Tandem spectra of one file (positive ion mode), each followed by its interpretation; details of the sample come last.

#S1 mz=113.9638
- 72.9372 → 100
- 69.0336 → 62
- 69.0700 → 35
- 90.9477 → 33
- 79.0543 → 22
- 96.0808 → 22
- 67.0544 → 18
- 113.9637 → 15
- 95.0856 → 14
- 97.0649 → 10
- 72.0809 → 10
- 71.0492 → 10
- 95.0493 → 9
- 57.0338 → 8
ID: Reads as iron adduct ion (FeC2H4NO+). A better scan would help confirm this. RT = 14 s

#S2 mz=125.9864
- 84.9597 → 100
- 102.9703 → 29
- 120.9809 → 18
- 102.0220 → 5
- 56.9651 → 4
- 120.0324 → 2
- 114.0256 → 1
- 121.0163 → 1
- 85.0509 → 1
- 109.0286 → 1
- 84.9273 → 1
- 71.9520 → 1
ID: Reads as calcium adduct ion (CaC3H4NO2+). RT = 14 s

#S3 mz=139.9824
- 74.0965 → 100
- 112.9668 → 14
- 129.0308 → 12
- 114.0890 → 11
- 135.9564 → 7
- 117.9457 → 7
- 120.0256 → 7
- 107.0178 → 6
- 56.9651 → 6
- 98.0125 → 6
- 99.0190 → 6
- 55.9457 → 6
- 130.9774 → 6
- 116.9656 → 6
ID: Likely inorganic or metal-containing ion. A better scan would help confirm this. RT = 14 s

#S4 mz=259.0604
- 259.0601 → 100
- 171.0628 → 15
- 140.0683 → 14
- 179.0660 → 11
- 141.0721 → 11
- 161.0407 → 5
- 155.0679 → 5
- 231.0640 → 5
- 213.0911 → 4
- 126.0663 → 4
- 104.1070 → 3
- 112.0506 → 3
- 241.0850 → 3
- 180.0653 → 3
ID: Fragments with one fitting formula: 126.0663 C5H8N3O+, 112.0506 C4H6N3O+, 104.1070 C5H14NO+. Commonly read as 104.1070 (choline), though other structures fit. RT = 14 s

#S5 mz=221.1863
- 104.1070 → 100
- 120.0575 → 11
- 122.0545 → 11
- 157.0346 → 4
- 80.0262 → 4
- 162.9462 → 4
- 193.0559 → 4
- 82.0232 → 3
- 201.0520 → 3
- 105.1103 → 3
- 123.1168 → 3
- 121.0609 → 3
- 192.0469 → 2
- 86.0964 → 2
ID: Ranked ion formulas (unconfirmed): C10H25N2O3+ (58% of fragment height). Fragments with one fitting formula: 104.1070 C5H14NO+. Commonly read as 104.1070 (choline), though other structures fit. RT = 15 s

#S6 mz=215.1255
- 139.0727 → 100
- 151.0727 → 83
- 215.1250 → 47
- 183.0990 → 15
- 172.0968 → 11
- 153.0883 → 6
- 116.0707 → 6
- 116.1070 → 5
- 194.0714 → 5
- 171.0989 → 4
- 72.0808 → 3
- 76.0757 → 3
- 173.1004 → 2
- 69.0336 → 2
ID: Tentatively 2-N,4-N-bis(methoxymethyl)-1,3,5-triazine-2,4,6-triamine, COCNc1nc(N)nc(NCOC)n1 (C7H14N6O2, [M+H]+). Class: Triazines. RT = 15 s.
Ranked candidates for C7H14N6O2 [M+H]+: 67% 2-N,4-N-bis(methoxymethyl)-1,3,5-triazine-2,4,6-triamine, COCNc1nc(N)nc(NCOC)n1; 10% 2-N,2-N-bis(methoxymethyl)-1,3,5-triazine-2,4,6-triamine, COCN(COC)c1nc(N)nc(N)n1; 23% other
Annotated peaks: m/z 183.0990 C6H11N6O+ (loss of CH4O); m/z 215.1250 precursor

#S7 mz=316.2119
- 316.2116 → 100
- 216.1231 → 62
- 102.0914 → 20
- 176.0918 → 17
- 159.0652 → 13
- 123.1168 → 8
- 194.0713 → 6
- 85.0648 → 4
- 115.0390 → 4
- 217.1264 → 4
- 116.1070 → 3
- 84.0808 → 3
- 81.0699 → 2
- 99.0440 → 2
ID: Tentatively COC(=O)CCC(=O)OCCN1C(C)(C)CC(O)CC1(C)C (C16H29NO5, [M+H]+). RT = 16 s.
Ranked candidates for C16H29NO5 [M+H]+: 64% COC(=O)CCC(=O)OCCN1C(C)(C)CC(O)CC1(C)C; 6% C=C(CC(=O)OC)OOCCN1C(C)(C)CC(O)CC1(C)C; 3% COC(=O)CCC(=O)OCCN1C(C)(C)CCC(O)C1(C)C; 27% other
Annotated peaks: m/z 84.0808 C5H10N+; m/z 85.0648 C5H9O+; m/z 102.0914 C5H12NO+; m/z 115.0390 C5H7O3+; m/z 116.1070 C6H14NO+; m/z 123.1168 C9H15+ (loss of C7H15NO5); m/z 159.0652 C7H11O4+ (loss of C9H19NO); m/z 176.0918 C7H14NO4+ (loss of C9H16O); m/z 216.1231 C10H18NO4+ (loss of C6H12O); m/z 316.2116 precursor

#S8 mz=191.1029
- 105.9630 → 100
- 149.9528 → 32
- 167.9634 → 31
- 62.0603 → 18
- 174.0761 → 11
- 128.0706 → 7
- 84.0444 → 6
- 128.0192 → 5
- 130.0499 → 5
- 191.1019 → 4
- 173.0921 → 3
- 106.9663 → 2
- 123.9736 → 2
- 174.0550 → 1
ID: Ion C7H15N2O4+, likely [M+H]+ of C7H14N2O4; structure open. Much of the strong signal is not assigned to this ion. RT = 16 s

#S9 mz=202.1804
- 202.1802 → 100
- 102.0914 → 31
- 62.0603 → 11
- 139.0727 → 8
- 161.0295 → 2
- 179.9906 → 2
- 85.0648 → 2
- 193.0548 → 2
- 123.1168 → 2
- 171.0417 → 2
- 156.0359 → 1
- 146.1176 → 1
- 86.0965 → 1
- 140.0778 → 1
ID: Tentatively 4-Hydroxy-1-(2-hydroxyethyl)-2,2,6,6-tetramethylpiperidine, CC1(C)CC(O)CC(C)(C)N1CCO or a related isomer (C11H23NO2, [M+H]+). A better scan would help confirm this. RT = 16 s.
Ranked candidates for C11H23NO2 [M+H]+: 39% 4-Hydroxy-1-(2-hydroxyethyl)-2,2,6,6-tetramethylpiperidine, CC1(C)CC(O)CC(C)(C)N1CCO; 61% other
Annotated peaks: m/z 62.0603 C2H8NO+ (loss of C9H16O); m/z 85.0648 C5H9O+ (loss of C6H15NO); m/z 86.0965 C5H12N+ (loss of C6H12O2); m/z 102.0914 C5H12NO+ (loss of C6H12O); m/z 123.1168 C9H15+ (loss of C2H9NO2); m/z 146.1176 C7H16NO2+ (loss of C4H8); m/z 202.1802 precursor

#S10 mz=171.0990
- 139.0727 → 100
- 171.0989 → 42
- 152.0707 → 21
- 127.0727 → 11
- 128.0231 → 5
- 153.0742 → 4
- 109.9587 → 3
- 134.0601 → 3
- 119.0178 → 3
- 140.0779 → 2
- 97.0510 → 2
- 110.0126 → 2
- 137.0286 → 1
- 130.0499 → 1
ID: Likely 2-N-(methoxymethyl)-1,3,5-triazine-2,4,6-triamine, COCNc1nc(N)nc(N)n1 (C5H10N6O, [M+H]+). Class: Triazines. RT = 16 s.
Ranked candidates for C5H10N6O [M+H]+: 73% 2-N-(methoxymethyl)-1,3,5-triazine-2,4,6-triamine, COCNc1nc(N)nc(N)n1; 27% other

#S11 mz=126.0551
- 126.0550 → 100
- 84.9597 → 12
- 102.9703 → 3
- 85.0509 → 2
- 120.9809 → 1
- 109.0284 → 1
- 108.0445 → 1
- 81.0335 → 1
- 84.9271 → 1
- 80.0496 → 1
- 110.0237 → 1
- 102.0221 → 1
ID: Ion formula C6H8NO2+; adduct and structure open. RT = 16 s

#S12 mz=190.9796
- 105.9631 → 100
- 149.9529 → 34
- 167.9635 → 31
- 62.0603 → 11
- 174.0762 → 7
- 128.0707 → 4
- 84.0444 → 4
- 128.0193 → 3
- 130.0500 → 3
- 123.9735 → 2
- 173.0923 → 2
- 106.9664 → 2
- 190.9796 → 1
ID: Likely inorganic or metal-containing ion. A better scan would help confirm this. RT = 17 s

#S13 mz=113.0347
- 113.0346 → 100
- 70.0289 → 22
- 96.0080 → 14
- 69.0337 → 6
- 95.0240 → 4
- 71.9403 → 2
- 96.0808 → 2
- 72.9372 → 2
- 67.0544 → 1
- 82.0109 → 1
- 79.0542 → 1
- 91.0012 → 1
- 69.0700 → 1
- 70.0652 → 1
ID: Likely Uracil, O=c1cc[nH]c(=O)[nH]1 (C4H4N2O2, [M+H]+). Class: Diazines. RT = 17 s.
Ranked candidates for C4H4N2O2 [M+H]+: 77% Uracil, O=c1cc[nH]c(=O)[nH]1; 23% other
Annotated peaks: m/z 70.0289 C3H4NO+ (loss of HNCO); m/z 95.0240 C4H3N2O+ (loss of H2O); m/z 96.0080 C4H2NO2+ (loss of NH3); m/z 113.0346 precursor

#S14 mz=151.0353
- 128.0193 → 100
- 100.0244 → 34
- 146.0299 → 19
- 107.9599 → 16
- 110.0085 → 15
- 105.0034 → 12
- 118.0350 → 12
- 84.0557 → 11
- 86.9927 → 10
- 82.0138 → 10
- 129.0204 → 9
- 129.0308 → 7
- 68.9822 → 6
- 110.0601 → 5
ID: Reads as magnesium adduct ion (MgC5H7N2O2+). RT = 17 s

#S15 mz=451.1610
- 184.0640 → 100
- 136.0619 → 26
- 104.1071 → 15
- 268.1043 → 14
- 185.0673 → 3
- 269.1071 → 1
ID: Fragments with one fitting formula: 136.0619 C5H6N5+, 104.1071 C5H14NO+. Commonly read as 136.0619 (protonated adenine), 104.1071 (choline), though other structures fit. RT = 18 s

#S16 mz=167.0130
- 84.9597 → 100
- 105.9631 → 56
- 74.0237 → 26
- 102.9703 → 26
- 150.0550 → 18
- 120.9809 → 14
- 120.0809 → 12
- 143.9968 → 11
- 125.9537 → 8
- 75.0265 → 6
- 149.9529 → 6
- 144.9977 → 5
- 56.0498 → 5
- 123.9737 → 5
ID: Likely inorganic or metal-containing ion. A better scan would help confirm this. RT = 18 s

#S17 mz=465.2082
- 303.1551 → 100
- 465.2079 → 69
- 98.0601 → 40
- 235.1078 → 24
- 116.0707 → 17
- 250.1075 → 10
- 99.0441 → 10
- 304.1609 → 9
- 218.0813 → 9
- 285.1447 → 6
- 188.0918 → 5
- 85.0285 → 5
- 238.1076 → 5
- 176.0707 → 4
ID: Tentatively COC1=C(NC(CCC(N)=O)COC2OC(CO)C(O)C(O)C2O)CC(O)(CO)CC1=O or a related isomer (C19H32N2O11, [M+H]+). RT = 18 s.
Ranked candidates for C19H32N2O11 [M+H]+: 26% COC1=C(NC(CCC(N)=O)COC2OC(CO)C(O)C(O)C2O)CC(O)(CO)CC1=O; 13% COC1=C(NC(CCC(N)=O)COC2C(CO)OC(O)C(O)C2O)CC(O)(CO)CC1=O; 61% other
Annotated peaks: m/z 85.0285 C4H5O2+; m/z 98.0601 C5H8NO+; m/z 99.0441 C5H7O2+; m/z 116.0707 C5H10NO2+; m/z 176.0707 C10H10NO2+; m/z 188.0918 C8H14NO4+; m/z 218.0813 C12H12NO3+; m/z 235.1078 C12H15N2O3+; m/z 238.1076 C12H16NO4+; m/z 250.1075 C13H16NO4+; m/z 285.1447 C13H21N2O5+ (loss of C6H12O6); m/z 303.1551 C13H23N2O6+ (loss of C6H10O5); m/z 465.2079 precursor

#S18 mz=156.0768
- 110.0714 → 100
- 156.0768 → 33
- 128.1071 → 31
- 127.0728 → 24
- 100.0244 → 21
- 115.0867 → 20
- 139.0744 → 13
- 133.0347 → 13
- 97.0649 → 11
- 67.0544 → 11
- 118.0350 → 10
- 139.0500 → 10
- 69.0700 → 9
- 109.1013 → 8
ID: Ion C6H10N3O2+, likely [M+H]+ of C6H9N3O2; structure open. RT = 18 s

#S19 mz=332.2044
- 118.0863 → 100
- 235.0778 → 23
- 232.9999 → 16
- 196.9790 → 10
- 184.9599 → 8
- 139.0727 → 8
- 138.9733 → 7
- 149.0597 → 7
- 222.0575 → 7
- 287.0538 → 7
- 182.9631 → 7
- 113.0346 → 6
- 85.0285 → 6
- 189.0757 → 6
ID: Tentative composition C14H31NNaO6+. Another ion of the same compound would help confirm this. RT = 19 s.
Annotated peaks: m/z 85.0285 C4H5O2+; m/z 118.0863 C5H12NO2+; m/z 139.0727 C6H12NaO2+ (loss of C8H19NO4); m/z 149.0597 C9H9O2+ (loss of C5H22NNaO4)

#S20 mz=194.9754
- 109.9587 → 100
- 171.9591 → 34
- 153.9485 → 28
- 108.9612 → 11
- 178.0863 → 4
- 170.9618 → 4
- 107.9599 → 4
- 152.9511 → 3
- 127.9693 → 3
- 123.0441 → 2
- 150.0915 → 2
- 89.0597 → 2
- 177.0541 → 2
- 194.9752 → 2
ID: Likely inorganic or metal-containing ion. RT = 19 s

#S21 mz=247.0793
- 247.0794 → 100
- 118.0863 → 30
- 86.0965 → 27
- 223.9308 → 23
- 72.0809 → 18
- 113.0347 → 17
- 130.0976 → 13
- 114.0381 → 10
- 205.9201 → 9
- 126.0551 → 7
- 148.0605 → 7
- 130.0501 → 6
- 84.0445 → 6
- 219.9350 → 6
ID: Fragments with one fitting formula: 130.0501 C5H8NO3+, 126.0551 C6H8NO2+, 113.0347 C4H5N2O2+, 84.0445 C4H6NO+, 72.0809 C4H10N+. Commonly read as 84.0445 (glutamate or glutamine fragment), though other structures fit. RT = 19 s

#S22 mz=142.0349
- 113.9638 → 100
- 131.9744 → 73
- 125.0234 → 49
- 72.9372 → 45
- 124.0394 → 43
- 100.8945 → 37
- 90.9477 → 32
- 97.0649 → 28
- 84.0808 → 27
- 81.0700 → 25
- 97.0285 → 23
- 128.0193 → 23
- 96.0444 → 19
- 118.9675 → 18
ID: Unknown. RT = 19 s

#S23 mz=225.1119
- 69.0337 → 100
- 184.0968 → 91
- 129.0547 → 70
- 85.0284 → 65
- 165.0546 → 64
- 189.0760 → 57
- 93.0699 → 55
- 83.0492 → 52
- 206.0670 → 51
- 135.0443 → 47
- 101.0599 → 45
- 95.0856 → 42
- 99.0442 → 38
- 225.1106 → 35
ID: Ion C12H17O4+, likely [M+H]+ of C12H16O4; structure open. RT = 21 s.
Ranked candidates for C12H16O4 [M+H]+: 8% C=C(C)C(=O)OC1C2CC3C(C)OC1C3O2; 4% 4-but-2-enoyloxybut-2-enyl but-2-enoate, CC=CC(=O)OCC=CCOC(=O)C=CC; 88% other
Annotated peaks: m/z 69.0337 C4H5O+ (loss of C8H12O3); m/z 83.0492 C5H7O+ (loss of C7H10O3); m/z 85.0284 C4H5O2+ (loss of C8H12O2); m/z 93.0699 C7H9+ (loss of C5H8O4); m/z 95.0856 C7H11+ (loss of C5H6O4); m/z 99.0442 C5H7O2+ (loss of C7H10O2); m/z 101.0599 C5H9O2+ (loss of C7H8O2); m/z 129.0547 C6H9O3+ (loss of C6H8O); m/z 135.0443 C8H7O2+ (loss of C4H10O2); m/z 165.0546 C9H9O3+ (loss of C3H8O); m/z 225.1106 precursor

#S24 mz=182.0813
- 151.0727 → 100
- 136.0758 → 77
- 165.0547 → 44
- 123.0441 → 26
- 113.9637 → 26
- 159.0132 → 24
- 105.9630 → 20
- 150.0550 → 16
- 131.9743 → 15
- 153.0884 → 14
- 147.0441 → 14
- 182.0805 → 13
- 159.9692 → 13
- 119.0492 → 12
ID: Ion formula C9H12NO3+; adduct and structure open. Much of the strong signal is not assigned to this ion. RT = 22 s

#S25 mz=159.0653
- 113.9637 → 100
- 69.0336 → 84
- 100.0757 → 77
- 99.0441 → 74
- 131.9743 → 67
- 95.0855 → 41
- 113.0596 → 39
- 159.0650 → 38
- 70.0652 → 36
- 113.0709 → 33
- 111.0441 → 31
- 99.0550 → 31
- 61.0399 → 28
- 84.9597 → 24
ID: Mass differences fit CH2O2 to 113.0596, C2H4O2 to 99.0441. Fragments with one fitting formula: 113.0709 C5H9N2O+, 113.0596 C6H9O2+, 111.0441 C6H7O2+, 99.0550 C4H7N2O+, 99.0441 C5H7O2+, 69.0336 C4H5O+. RT = 22 s

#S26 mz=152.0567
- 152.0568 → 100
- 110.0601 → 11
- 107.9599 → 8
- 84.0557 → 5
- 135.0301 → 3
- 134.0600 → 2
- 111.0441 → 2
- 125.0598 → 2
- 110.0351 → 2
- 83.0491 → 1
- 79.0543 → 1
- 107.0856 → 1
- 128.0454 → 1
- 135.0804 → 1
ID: Tentative composition C5H6N5O+. RT = 22 s

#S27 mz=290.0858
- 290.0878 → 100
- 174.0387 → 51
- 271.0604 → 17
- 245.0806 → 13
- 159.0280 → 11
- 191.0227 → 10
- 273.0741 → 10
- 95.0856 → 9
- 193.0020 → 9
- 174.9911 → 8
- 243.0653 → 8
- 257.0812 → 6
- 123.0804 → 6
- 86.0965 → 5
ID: Likely metal adduct ion. RT = 22 s

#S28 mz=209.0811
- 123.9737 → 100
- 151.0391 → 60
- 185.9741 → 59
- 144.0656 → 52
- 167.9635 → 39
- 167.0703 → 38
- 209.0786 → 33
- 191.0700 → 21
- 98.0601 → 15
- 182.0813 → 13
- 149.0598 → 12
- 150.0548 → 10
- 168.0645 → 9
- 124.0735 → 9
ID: Ion C11H13O4+, likely [M+H]+ of C11H12O4; structure open. Much of the strong signal is not assigned to this ion. RT = 23 s

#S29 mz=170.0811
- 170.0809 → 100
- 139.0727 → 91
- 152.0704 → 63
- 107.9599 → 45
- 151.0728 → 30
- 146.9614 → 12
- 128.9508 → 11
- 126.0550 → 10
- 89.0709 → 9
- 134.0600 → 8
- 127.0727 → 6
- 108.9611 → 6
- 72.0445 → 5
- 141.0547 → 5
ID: Tentative composition C8H12NO3+. RT = 23 s

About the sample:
Species: Alternaria
MS platform: Q Exactive
This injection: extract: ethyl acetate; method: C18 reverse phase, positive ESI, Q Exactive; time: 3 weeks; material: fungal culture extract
Data set: Chemical and Genetic Fungal Diversity
Tags: LCMS, ALTERNARIA
MassIVE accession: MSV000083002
